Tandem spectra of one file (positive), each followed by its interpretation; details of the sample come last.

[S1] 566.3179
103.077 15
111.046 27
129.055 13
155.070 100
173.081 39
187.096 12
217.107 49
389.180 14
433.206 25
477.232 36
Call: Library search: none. No formula scored well. Eluted at 273 s.

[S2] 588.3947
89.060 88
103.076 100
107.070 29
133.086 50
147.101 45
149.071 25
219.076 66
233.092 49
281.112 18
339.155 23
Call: Fragment formulas: 147.101 C7H15O3+, 133.086 C6H13O3+, 103.076 C5H11O2+, 89.060 C4H9O2+. Ion formula probably C27H58NO12+. Confidence 0.73. Eluted at 269 s.

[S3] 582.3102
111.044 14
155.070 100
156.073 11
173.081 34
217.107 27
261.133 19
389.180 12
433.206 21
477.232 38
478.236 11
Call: Fragment formulas: 477.232 C22H37O11+, 173.081 C8H13O4+. Ion formula probably C26H48NO13+. Confidence 0.54. Eluted at 269 s.

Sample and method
Organism: Homo sapiens
Acquired on: Q Exactive
Study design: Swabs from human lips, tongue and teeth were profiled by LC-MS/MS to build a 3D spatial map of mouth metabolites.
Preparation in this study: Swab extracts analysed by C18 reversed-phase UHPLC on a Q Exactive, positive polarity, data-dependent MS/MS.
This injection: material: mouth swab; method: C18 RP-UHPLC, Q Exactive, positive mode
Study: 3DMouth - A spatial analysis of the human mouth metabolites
Tags: Human, Swab, Mouth, Teeth
